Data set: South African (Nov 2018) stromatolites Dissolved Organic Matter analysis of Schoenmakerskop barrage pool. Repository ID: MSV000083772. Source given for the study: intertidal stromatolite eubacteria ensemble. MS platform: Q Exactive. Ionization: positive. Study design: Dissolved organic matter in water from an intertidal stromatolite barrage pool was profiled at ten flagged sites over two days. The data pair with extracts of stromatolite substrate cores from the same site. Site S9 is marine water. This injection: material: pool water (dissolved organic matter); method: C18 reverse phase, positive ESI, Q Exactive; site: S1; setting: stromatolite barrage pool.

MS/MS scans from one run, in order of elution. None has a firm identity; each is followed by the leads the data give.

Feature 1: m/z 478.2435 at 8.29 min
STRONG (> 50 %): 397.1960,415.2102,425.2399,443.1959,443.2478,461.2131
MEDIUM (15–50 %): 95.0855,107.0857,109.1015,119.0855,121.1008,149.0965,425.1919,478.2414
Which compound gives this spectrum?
Ion formula C25H36NO8+; adduct and structure open.
Fragment ions: 478.2414: C25H36NO8+ precursor | 425.2399: C22H35NO7+• | 415.2102: C24H31O6+ loss of CH5NO2 | 149.0965: C10H13O+ | 121.1008: C9H13+ | 119.0855: C9H11+ | 109.1015: C8H13+ | 107.0857: C8H11+ | 95.0855: C7H11+

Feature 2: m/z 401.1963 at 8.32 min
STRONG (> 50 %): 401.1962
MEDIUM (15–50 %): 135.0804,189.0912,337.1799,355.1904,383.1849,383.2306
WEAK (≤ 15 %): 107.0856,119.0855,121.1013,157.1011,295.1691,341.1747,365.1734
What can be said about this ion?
[M+H]+ of C23H28O6; best candidate, uncertain: CC12CCC(=O)C=C1CC(C(=O)O)C1C3CCC4(CCC(=O)O4)C3(C)CC3OC312.
Fragment ions: 401.1962: C23H29O6+ precursor | 383.1849: C23H27O5+ loss of H2O | 355.1904: C22H27O4+ loss of CH2O2 | 341.1747: C21H25O4+ loss of C2H4O2 | 337.1799: C22H25O3+ loss of CH2O2 + H2O | 295.1691: C20H23O2+ | 189.0912: C12H13O2+ | 157.1011: C12H13+ | 135.0804: C9H11O+ | 121.1013: C9H13+ | 119.0855: C9H11+ | 107.0856: C8H11+
Structure candidates for C23H28O6 [M+H]+, most likely first: CC12CCC(=O)C=C1CC(C(=O)O)C1C3CCC4(CCC(=O)O4)C3(C)CC3OC312 (0.61) | CC12CC3OC34C(C3CC5(CC(=O)CCC54C)OC3=O)C1CCC21CCC(=O)O1 (0.09) | CC12CCC(=O)C=C1CC(C(=O)O)C1C2C(=O)CC2(C)C1CCC21CCC(=O)O1 (0.04) | not listed (0.26)

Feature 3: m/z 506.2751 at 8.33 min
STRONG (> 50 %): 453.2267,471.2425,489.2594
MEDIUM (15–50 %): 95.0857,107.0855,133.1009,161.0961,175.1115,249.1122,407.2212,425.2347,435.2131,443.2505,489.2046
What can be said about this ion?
Best ion formula, uncertain: C27H40NO8+.
Fragment ions: 453.2267: C27H33O6+ loss of 2 H2O + NH3 | 443.2505: C22H37NO8+• | 407.2212: C26H31O4+ loss of CH9NO4 | 249.1122: C14H17O4+ | 175.1115: C12H15O+ | 161.0961: C11H13O+ | 133.1009: C10H13+ | 107.0855: C8H11+ | 95.0857: C7H11+

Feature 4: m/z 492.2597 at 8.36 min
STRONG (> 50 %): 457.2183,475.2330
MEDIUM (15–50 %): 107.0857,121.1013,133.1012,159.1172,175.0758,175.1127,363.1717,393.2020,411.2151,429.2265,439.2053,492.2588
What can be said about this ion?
Ion C26H38NO8+, likely [M+NH4]+ of C26H34O8; structure open.
Fragment ions: 492.2588: C26H38NO8+ precursor | 475.2330: C26H35O8+ loss of NH3 | 429.2265: C25H33O6+ loss of CH5NO2 | 175.0758: C11H11O2+ | 159.1172: C12H15+ | 133.1012: C10H13+ | 121.1013: C9H13+ | 107.0857: C8H11+

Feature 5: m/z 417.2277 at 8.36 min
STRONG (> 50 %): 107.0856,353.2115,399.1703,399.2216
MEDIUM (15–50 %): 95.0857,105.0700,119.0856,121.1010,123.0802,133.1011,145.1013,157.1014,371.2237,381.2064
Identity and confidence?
Ion C24H33O6+, likely [M+H]+ of C24H32O6; structure open.
Fragment ions: 381.2064: C24H29O4+ loss of 2 H2O | 353.2115: C23H29O3+ loss of CH2O2 + H2O | 157.1014: C12H13+ | 145.1013: C11H13+ | 133.1011: C10H13+ | 123.0802: C8H11O+ | 121.1010: C9H13+ | 119.0856: C9H11+ | 107.0856: C8H11+ | 105.0700: C8H9+ | 95.0857: C7H11+

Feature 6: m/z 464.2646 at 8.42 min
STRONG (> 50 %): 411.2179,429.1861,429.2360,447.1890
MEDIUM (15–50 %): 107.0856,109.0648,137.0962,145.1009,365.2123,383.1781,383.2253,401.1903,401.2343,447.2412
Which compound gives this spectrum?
Ion C25H38NO7+, likely [M+NH4]+ of C25H34O7; structure open.
Fragment ions: 145.1009: C11H13+ | 137.0962: C9H13O+ | 109.0648: C7H9O+ | 107.0856: C8H11+

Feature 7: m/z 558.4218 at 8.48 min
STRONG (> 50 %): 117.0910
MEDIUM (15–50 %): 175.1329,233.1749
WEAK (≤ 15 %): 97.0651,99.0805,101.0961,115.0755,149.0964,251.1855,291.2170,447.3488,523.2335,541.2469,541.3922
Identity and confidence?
[M+NH4]+ of C27H56O10; best candidate, uncertain: PPG (9), CC(O)COC(C)COC(C)COC(C)COC(C)COC(C)COC(C)COC(C)COC(C)CO. Class: Organooxygen compounds.
Fragment ions: 233.1749: C12H25O4+ | 175.1329: C9H19O3+ | 117.0910: C6H13O2+ | 115.0755: C6H11O2+ | 101.0961: C6H13O+ | 99.0805: C6H11O+
Structure candidates for C27H56O10 [M+NH4]+, most likely first: PPG (9), CC(O)COC(C)COC(C)COC(C)COC(C)COC(C)COC(C)COC(C)COC(C)CO (0.66) | not listed (0.34)

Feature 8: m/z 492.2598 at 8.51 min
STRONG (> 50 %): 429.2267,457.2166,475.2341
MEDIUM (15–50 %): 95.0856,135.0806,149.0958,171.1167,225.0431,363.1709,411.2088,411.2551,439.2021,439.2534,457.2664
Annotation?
Ion C26H38NO8+, likely [M+NH4]+ of C26H34O8; structure open.
Fragment ions: 429.2267: C25H33O6+ loss of CH5NO2 | 171.1167: C13H15+ | 149.0958: C10H13O+ | 135.0806: C9H11O+ | 95.0856: C7H11+

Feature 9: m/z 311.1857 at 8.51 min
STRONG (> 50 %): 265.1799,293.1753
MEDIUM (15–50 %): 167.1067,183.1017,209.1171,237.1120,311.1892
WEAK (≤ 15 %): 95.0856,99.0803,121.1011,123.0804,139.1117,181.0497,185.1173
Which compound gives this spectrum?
Ion C17H27O5+, likely [M+H]+ of C17H26O5; structure open. A better scan would help confirm this.
Fragment ions: 293.1753: C17H25O4+ loss of H2O | 265.1799: C16H25O3+ loss of CH2O2 | 237.1120: C13H17O4+ loss of C4H10O | 209.1171: C12H17O3+ | 185.1173: C10H17O3+ | 183.1017: C10H15O3+ | 181.0497: C9H9O4+ | 167.1067: C10H15O2+ | 139.1117: C9H15O+ | 123.0804: C8H11O+ | 121.1011: C9H13+ | 99.0803: C6H11O+

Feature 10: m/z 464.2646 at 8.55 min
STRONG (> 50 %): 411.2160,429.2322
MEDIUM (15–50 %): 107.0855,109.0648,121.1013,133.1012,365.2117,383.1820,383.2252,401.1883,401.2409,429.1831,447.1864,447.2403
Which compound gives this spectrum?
Ion formula C25H38NO7+; adduct and structure open.
Fragment ions: 411.2160: C25H31O5+ loss of 2 H2O + NH3 | 401.2409: C20H35NO7+• | 365.2117: C24H29O3+ loss of CH9NO4 | 133.1012: C10H13+ | 121.1013: C9H13+ | 109.0648: C7H9O+ | 107.0855: C8H11+

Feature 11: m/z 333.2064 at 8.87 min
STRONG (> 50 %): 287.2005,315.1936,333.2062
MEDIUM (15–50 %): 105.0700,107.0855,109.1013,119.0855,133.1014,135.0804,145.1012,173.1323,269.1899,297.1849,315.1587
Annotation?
Ion formula C20H29O4+; adduct and structure open.
Fragment ions: 333.2062: C20H29O4+ precursor | 297.1849: C20H25O2+ loss of 2 H2O | 287.2005: C19H27O2+ loss of CH2O2 | 269.1899: C19H25O+ loss of CH2O2 + H2O | 173.1323: C13H17+ | 145.1012: C11H13+ | 135.0804: C9H11O+ | 133.1014: C10H13+ | 119.0855: C9H11+ | 109.1013: C8H13+ | 107.0855: C8H11+ | 105.0700: C8H9+

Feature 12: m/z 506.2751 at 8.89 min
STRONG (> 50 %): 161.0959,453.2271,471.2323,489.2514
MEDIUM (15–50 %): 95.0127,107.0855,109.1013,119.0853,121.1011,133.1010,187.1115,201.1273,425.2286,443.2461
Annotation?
Best ion formula, uncertain: C27H40NO8+.
Fragment ions: 453.2271: C27H33O6+ loss of 2 H2O + NH3 | 201.1273: C14H17O+ | 187.1115: C13H15O+ | 161.0959: C11H13O+ | 133.1010: C10H13+ | 121.1011: C9H13+ | 119.0853: C9H11+ | 109.1013: C8H13+ | 107.0855: C8H11+ | 95.0127: C5H3O2+

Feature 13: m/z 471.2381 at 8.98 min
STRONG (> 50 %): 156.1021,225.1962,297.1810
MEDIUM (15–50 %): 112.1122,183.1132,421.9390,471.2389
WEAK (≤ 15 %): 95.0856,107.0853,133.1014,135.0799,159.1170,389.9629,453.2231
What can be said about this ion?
Best ion formula, uncertain: C27H35O7+. A better scan would help confirm this. Much of the strong signal is not assigned to this ion.

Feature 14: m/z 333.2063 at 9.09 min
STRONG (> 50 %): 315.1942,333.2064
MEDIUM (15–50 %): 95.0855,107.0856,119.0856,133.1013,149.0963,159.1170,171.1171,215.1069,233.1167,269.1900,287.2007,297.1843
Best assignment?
Ion formula C20H29O4+; adduct and structure open.
Fragment ions: 333.2064: C20H29O4+ precursor | 297.1843: C20H25O2+ loss of 2 H2O | 287.2007: C19H27O2+ loss of CH2O2 | 269.1900: C19H25O+ loss of CH2O2 + H2O | 233.1167: C14H17O3+ | 215.1069: C14H15O2+ | 171.1171: C13H15+ | 159.1170: C12H15+ | 149.0963: C10H13O+ | 133.1013: C10H13+ | 119.0856: C9H11+ | 107.0856: C8H11+ | 95.0855: C7H11+

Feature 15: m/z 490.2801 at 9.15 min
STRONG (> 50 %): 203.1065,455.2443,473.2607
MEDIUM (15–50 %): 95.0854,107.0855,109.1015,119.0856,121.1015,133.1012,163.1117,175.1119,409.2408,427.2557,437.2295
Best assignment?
Best ion formula, uncertain: C27H40NO7+.
Fragment ions: 427.2557: C22H37NO7+• | 203.1065: C13H15O2+ | 175.1119: C12H15O+ | 163.1117: C11H15O+ | 133.1012: C10H13+ | 121.1015: C9H13+ | 119.0856: C9H11+ | 109.1015: C8H13+ | 107.0855: C8H11+ | 95.0854: C7H11+

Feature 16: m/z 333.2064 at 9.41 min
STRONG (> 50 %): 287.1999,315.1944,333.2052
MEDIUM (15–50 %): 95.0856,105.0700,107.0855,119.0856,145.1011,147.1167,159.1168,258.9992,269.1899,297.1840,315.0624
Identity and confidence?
Ion C20H29O4+, likely [M+H]+ of C20H28O4; structure open.
Fragment ions: 333.2052: C20H29O4+ precursor | 297.1840: C20H25O2+ loss of 2 H2O | 287.1999: C19H27O2+ loss of CH2O2 | 269.1899: C19H25O+ loss of CH2O2 + H2O | 159.1168: C12H15+ | 147.1167: C11H15+ | 145.1011: C11H13+ | 119.0856: C9H11+ | 107.0855: C8H11+ | 105.0700: C8H9+ | 95.0856: C7H11+

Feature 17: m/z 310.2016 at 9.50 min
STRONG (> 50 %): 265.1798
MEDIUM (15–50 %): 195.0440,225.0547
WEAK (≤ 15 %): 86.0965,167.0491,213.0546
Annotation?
Best ion formula, uncertain: C17H28NO4+.
Fragment ions: 265.1798: C16H25O3+ loss of CH3NO | 167.0491: C12H7O+

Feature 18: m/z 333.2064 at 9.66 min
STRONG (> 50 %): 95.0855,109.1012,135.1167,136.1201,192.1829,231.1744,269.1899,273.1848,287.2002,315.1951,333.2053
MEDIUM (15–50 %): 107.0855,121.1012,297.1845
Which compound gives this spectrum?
Ion C20H29O4+, likely [M+H]+ of C20H28O4; structure open.
Fragment ions: 333.2053: C20H29O4+ precursor | 315.1951: C20H27O3+ loss of H2O | 297.1845: C20H25O2+ loss of 2 H2O | 287.2002: C19H27O2+ loss of CH2O2 | 273.1848: C18H25O2+ loss of C2H4O2 | 269.1899: C19H25O+ loss of CH2O2 + H2O | 231.1744: C16H23O+ | 135.1167: C10H15+ | 121.1012: C9H13+ | 109.1012: C8H13+ | 107.0855: C8H11+ | 95.0855: C7H11+

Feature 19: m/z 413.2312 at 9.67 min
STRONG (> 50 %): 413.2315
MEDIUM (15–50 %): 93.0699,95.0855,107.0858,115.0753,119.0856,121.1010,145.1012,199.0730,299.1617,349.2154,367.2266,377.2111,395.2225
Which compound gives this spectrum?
Ion C18H38O8P+, likely [M+H]+ of C18H37O8P; structure open. A better scan would help confirm this.
Fragment ions: 413.2315: C18H38O8P+ precursor | 299.1617: C12H28O6P+ | 199.0730: C6H16O5P+ | 145.1012: C11H13+ | 121.1010: C9H13+ | 119.0856: C9H11+ | 115.0753: C6H11O2+ | 107.0858: C8H11+ | 95.0855: C7H11+ | 93.0699: C7H9+

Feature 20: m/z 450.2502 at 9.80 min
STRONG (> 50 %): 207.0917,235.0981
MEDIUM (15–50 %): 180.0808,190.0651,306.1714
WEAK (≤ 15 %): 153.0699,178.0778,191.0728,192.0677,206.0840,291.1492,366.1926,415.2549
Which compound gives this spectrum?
[M+H]+ of C25H31N5O3; best candidate, uncertain: CCCCC(=O)N(Cc1ccc(-c2ccccc2-c2nn[nH]n2)cc1)C(C(=O)OC)C(C)C. Class: Carboxylic acids and derivatives.
Fragment ions: 366.1926: C20H24N5O2+ loss of C5H8O | 306.1714: C18H20N5+ | 291.1492: C19H19N2O+ | 235.0981: C14H11N4+ | 207.0917: C14H11N2+ | 206.0840: C14H10N2+• | 190.0651: C14H8N+ | 180.0808: C13H10N+ | 153.0699: C12H9+
Structure candidates for C25H31N5O3 [M+H]+, most likely first: CCCCC(=O)N(Cc1ccc(-c2ccccc2-c2nn[nH]n2)cc1)C(C(=O)OC)C(C)C (0.57) | CCCCC(=O)N(Cc1ccc(-c2ccccc2-c2nn[nH]n2)cc1)C(CCC)C(=O)OC (0.04) | not listed (0.39)

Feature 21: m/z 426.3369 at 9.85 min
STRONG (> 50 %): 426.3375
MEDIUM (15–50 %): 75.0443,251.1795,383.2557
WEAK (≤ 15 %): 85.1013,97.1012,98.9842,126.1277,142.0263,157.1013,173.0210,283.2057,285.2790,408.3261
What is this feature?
Mass differences fit H2O to 408.3261. By mass alone: 157.1013 C12H13+, 126.1277 C8H16N+, 97.1012 C7H13+, 85.1013 C6H13+, 75.0443 C3H7O2+. Formula: undetermined. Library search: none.

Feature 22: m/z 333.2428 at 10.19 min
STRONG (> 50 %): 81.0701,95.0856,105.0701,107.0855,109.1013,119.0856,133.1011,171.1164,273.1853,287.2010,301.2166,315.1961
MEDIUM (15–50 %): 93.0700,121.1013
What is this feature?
Ion formula C21H33O3+; adduct and structure open.
Fragment ions: 301.2166: C20H29O2+ loss of CH4O | 287.2010: C19H27O2+ loss of C2H6O | 273.1853: C18H25O2+ loss of C3H8O | 171.1164: C13H15+ | 133.1011: C10H13+ | 121.1013: C9H13+ | 119.0856: C9H11+ | 109.1013: C8H13+ | 107.0855: C8H11+ | 105.0701: C8H9+ | 95.0856: C7H11+ | 93.0700: C7H9+ | 81.0701: C6H9+

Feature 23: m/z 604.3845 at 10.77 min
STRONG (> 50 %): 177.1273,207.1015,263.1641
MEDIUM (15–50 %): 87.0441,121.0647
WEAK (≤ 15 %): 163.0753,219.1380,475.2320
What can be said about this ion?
Likely Cc1cc(CCC(=O)OCCOCCOCCOC(=O)CCc2cc(C)c(O)c(C(C)(C)C)c2)cc(C(C)(C)C)c1O (C34H50O8, [M+NH4]+). Class: Benzene and substituted derivatives.
Fragment ions: 263.1641: C16H23O3+ (piece *CCOC(=O)CCc1cc(C)c(O)c(C(C)(C)C)c1) | 219.1380: C14H19O2+ (piece *C(=O)CCc1cc(C)c(O)c(C(C)(C)C)c1) | 207.1015: C12H15O3+ | 177.1273: C12H17O+ (piece *Cc1cc(C)c(O)c(C(C)(C)C)c1) | 163.0753: C10H11O2+ | 121.0647: C8H9O+ | 87.0441: C4H7O2+
Structure candidates for C34H50O8 [M+NH4]+, most likely first: Cc1cc(CCC(=O)OCCOCCOCCOC(=O)CCc2cc(C)c(O)c(C(C)(C)C)c2)cc(C(C)(C)C)c1O (0.85) | not listed (0.15)

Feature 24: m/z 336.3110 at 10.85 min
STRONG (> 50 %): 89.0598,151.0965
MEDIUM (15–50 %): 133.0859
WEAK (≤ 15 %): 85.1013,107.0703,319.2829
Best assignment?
[M+NH4]+ of C18H38O4; probably Triethylene Glycol Monododecyl Ether, CCCCCCCCCCCCOCCOCCOCCO or a near isomer. Class: Organooxygen compounds.
Fragment ions: 151.0965: C6H15O4+ | 107.0703: C4H11O3+ | 85.1013: C6H13+
Structure candidates for C18H38O4 [M+NH4]+, most likely first: Triethylene Glycol Monododecyl Ether, CCCCCCCCCCCCOCCOCCOCCO (0.72) | 2-[2-[2-(10-methylundecoxy)ethoxy]ethoxy]ethanol, CC(C)CCCCCCCCCOCCOCCOCCO (0.06) | 2-[2-[2-(3-methylundecoxy)ethoxy]ethoxy]ethanol, CCCCCCCCC(C)CCOCCOCCOCCO (0.05) | 2-[2-[2-(9-methylundecoxy)ethoxy]ethoxy]ethanol, CCC(C)CCCCCCCCOCCOCCOCCO (0.04) | 2-[2-[2-(5-methylundecoxy)ethoxy]ethoxy]ethanol, CCCCCCC(C)CCCCOCCOCCOCCO (0.03) | not listed (0.10)

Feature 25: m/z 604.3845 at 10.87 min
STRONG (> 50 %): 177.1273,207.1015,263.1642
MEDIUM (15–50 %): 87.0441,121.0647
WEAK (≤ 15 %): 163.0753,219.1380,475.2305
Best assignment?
Likely Cc1cc(CCC(=O)OCCOCCOCCOC(=O)CCc2cc(C)c(O)c(C(C)(C)C)c2)cc(C(C)(C)C)c1O (C34H50O8, [M+NH4]+). Class: Benzene and substituted derivatives.
Fragment ions: 263.1642: C16H23O3+ (piece *CCOC(=O)CCc1cc(C)c(O)c(C(C)(C)C)c1) | 219.1380: C14H19O2+ (piece *C(=O)CCc1cc(C)c(O)c(C(C)(C)C)c1) | 207.1015: C12H15O3+ | 177.1273: C12H17O+ (piece *Cc1cc(C)c(O)c(C(C)(C)C)c1) | 163.0753: C10H11O2+ | 121.0647: C8H9O+ | 87.0441: C4H7O2+
Structure candidates for C34H50O8 [M+NH4]+, most likely first: Cc1cc(CCC(=O)OCCOCCOCCOC(=O)CCc2cc(C)c(O)c(C(C)(C)C)c2)cc(C(C)(C)C)c1O (0.85) | not listed (0.15)

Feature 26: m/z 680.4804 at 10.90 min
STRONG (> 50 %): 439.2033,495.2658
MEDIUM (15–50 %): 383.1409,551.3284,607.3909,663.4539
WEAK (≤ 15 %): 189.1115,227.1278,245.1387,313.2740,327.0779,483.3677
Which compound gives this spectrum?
Likely Tris(2,4-di-tert-butylphenyl)phosphate, CC(C)(C)c1ccc(OP(=O)(Oc2ccc(C(C)(C)C)cc2C(C)(C)C)Oc2ccc(C(C)(C)C)cc2C(C)(C)C)c(C(C)(C)C)c1 (C42H63O4P, [M+NH4]+).
Fragment ions: 663.4539: C42H64O4P+ loss of NH3 | 607.3909: C38H56O4P+ loss of C4H11N | 551.3284: C34H48O4P+ | 495.2658: C30H40O4P+ | 439.2033: C26H32O4P+ | 383.1409: C22H24O4P+ | 327.0779: C18H16O4P+
Structure candidates for C42H63O4P [M+NH4]+, most likely first: Tris(2,4-di-tert-butylphenyl)phosphate, CC(C)(C)c1ccc(OP(=O)(Oc2ccc(C(C)(C)C)cc2C(C)(C)C)Oc2ccc(C(C)(C)C)cc2C(C)(C)C)c(C(C)(C)C)c1 (0.83) | not listed (0.17)

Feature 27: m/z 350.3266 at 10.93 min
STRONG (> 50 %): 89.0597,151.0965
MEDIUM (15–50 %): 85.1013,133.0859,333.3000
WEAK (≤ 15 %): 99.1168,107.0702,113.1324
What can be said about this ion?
Tentatively 2-[2-(2-tridecoxyethoxy)ethoxy]ethanol, CCCCCCCCCCCCCOCCOCCOCCO or a related isomer (C19H40O4, [M+NH4]+). Class: Organooxygen compounds.
Fragment ions: 333.3000: C19H41O4+ loss of NH3 | 151.0965: C6H15O4+ | 107.0702: C4H11O3+ | 85.1013: C6H13+
Structure candidates for C19H40O4 [M+NH4]+, most likely first: 2-[2-(2-tridecoxyethoxy)ethoxy]ethanol, CCCCCCCCCCCCCOCCOCCOCCO (0.57) | not listed (0.43)

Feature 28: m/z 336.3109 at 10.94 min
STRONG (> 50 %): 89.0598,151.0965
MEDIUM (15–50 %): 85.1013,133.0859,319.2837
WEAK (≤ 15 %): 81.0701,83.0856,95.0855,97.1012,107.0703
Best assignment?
[M+NH4]+ of C18H38O4; probably Triethylene Glycol Monododecyl Ether, CCCCCCCCCCCCOCCOCCOCCO or a near isomer.
Fragment ions: 319.2837: C18H39O4+ loss of NH3 | 151.0965: C6H15O4+ | 107.0703: C4H11O3+ | 85.1013: C6H13+
Structure candidates for C18H38O4 [M+NH4]+, most likely first: Triethylene Glycol Monododecyl Ether, CCCCCCCCCCCCOCCOCCOCCO (0.72) | 2-[2-[2-(10-methylundecoxy)ethoxy]ethoxy]ethanol, CC(C)CCCCCCCCCOCCOCCOCCO (0.06) | 2-[2-[2-(3-methylundecoxy)ethoxy]ethoxy]ethanol, CCCCCCCCC(C)CCOCCOCCOCCO (0.05) | 2-[2-[2-(9-methylundecoxy)ethoxy]ethoxy]ethanol, CCC(C)CCCCCCCCOCCOCCOCCO (0.04) | 2-[2-[2-(5-methylundecoxy)ethoxy]ethoxy]ethanol, CCCCCCC(C)CCCCOCCOCCOCCO (0.03) | not listed (0.10)

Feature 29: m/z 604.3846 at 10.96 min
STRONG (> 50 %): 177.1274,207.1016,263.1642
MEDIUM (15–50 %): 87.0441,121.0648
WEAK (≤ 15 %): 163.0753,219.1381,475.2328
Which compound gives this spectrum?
Likely Cc1cc(CCC(=O)OCCOCCOCCOC(=O)CCc2cc(C)c(O)c(C(C)(C)C)c2)cc(C(C)(C)C)c1O (C34H50O8, [M+NH4]+). Class: Benzene and substituted derivatives.
Fragment ions: 263.1642: C16H23O3+ (piece *CCOC(=O)CCc1cc(C)c(O)c(C(C)(C)C)c1) | 219.1381: C14H19O2+ (piece *C(=O)CCc1cc(C)c(O)c(C(C)(C)C)c1) | 207.1016: C12H15O3+ | 177.1274: C12H17O+ (piece *Cc1cc(C)c(O)c(C(C)(C)C)c1) | 163.0753: C10H11O2+ | 121.0648: C8H9O+ | 87.0441: C4H7O2+
Structure candidates for C34H50O8 [M+NH4]+, most likely first: Cc1cc(CCC(=O)OCCOCCOCCOC(=O)CCc2cc(C)c(O)c(C(C)(C)C)c2)cc(C(C)(C)C)c1O (0.85) | not listed (0.15)
